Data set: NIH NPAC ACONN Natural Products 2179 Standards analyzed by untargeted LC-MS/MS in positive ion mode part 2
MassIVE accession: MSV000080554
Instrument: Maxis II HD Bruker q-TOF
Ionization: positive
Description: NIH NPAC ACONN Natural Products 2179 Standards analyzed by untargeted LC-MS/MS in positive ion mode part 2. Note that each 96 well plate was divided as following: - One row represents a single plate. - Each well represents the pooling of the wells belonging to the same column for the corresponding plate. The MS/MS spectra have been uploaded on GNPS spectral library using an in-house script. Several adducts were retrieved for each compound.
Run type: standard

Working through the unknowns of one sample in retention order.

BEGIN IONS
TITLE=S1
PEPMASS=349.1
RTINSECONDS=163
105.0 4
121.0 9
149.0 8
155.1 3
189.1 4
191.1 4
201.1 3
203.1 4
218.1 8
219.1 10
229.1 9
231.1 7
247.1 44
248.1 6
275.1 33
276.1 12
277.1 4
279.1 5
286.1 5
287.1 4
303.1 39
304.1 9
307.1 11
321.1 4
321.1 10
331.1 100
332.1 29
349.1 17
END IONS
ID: Ion C20H13O6+, likely [M+H]+ of C20H12O6; structure open. Estimated probability 0.86.

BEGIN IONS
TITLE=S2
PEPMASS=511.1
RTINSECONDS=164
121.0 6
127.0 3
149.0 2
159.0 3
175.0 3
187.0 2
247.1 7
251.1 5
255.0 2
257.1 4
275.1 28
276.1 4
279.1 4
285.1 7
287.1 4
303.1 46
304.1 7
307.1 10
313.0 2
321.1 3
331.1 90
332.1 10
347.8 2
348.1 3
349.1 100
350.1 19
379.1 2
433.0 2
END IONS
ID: Tentative composition C26H23O11+. Estimated probability 0.67.

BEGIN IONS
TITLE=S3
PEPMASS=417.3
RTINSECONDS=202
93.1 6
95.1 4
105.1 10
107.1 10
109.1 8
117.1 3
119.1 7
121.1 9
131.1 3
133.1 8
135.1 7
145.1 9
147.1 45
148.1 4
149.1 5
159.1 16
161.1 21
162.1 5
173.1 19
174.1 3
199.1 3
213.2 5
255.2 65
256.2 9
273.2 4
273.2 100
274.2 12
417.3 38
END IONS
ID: Tentatively Tigogenin, CC1CCC2(OC1)OC1CC3C4CCC5CC(O)CCC5(C)C4CCC3(C)C1C2C (C27H44O3, [M+H]+). Likely class: Prenol lipids. Estimated probability 0.56.
Chance of each structure for C27H44O3 [M+H]+: Tigogenin, CC1CCC2(OC1)OC1CC3C4CCC5CC(O)CCC5(C)C4CCC3(C)C1C2C: 0.56; CC1CCC2(OC1)OC1CC3C4CCC5CCC(O)CC5(C)C4CCC3(C)C1C2C: 0.09; CC1=C(CCC(C)CO)OC2CC3C4CCC5CC(O)CCC5(C)C4CCC3(C)C12: 0.03; none of these: 0.32

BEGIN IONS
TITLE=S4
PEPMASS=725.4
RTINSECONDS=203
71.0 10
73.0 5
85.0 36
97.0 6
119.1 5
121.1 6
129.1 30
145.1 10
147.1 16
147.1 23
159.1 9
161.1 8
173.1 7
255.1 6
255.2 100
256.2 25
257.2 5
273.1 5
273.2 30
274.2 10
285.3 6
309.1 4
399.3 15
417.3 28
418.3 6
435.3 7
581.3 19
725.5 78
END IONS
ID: Tentatively CC1CCC2(OC1)OC1CC3C4CCC5CC(OC6OC(CO)C(OC7OC(C)C(O)C(O)C7O)C(O)C6O)CCC5(C)C4CCC3(C)C1C2C or a related isomer (C39H64O12, [M+H]+). Estimated probability 0.51.

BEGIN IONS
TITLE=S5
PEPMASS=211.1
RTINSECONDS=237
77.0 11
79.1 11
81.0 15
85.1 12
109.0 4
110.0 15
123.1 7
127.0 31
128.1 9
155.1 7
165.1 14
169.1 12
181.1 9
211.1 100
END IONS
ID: Tentative composition C11H15O4+.

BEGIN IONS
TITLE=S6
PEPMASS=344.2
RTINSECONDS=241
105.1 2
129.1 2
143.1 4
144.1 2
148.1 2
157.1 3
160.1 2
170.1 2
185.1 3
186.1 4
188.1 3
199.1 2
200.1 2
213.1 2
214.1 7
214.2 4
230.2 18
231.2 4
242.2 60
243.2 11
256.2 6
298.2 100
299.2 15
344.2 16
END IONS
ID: Tentative composition C21H30NO3+. Estimated probability 0.74.

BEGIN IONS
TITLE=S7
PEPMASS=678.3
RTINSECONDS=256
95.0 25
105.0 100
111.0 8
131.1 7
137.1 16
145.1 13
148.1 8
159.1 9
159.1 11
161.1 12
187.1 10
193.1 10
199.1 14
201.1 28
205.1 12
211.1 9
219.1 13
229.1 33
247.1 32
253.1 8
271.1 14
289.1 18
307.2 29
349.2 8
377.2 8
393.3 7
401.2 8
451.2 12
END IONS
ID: Tentative composition C35H52NO12+. Estimated probability 0.79.
Chance of each structure for C35H48O12 [M+NH4]+: CCC(C)C(=O)OCC12C(OC(C)=O)C(OC(C)=O)CC(C)(O)C13OC(C)(C)C(C(C(=O)C(C)C)C2OC(=O)c1ccccc1)C3O: 0.14; none of these: 0.86

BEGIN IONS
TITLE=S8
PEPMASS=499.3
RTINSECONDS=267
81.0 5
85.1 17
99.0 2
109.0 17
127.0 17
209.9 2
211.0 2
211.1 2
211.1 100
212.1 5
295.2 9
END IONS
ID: Tentative composition C26H43O9+. Estimated probability 0.83.
Chance of each structure for C26H44O10 [M+H-H2O]+: CC(C)CC(=O)OCC1OC(O)C(OC(=O)CC(C)C)C(OC(=O)CC(C)C)C1OC(=O)CC(C)C: 0.13; CC(C)CC(=O)OCC1OC(OC(=O)CC(C)C)C(OC(=O)CC(C)C)C(OC(=O)CC(C)C)C1O: 0.11; CC(C)(C)C(=O)OCC(O)C1OC(OC(=O)C(C)(C)C)C(OC(=O)C(C)(C)C)C1OC(=O)C(C)(C)C: 0.11; none of these: 0.65
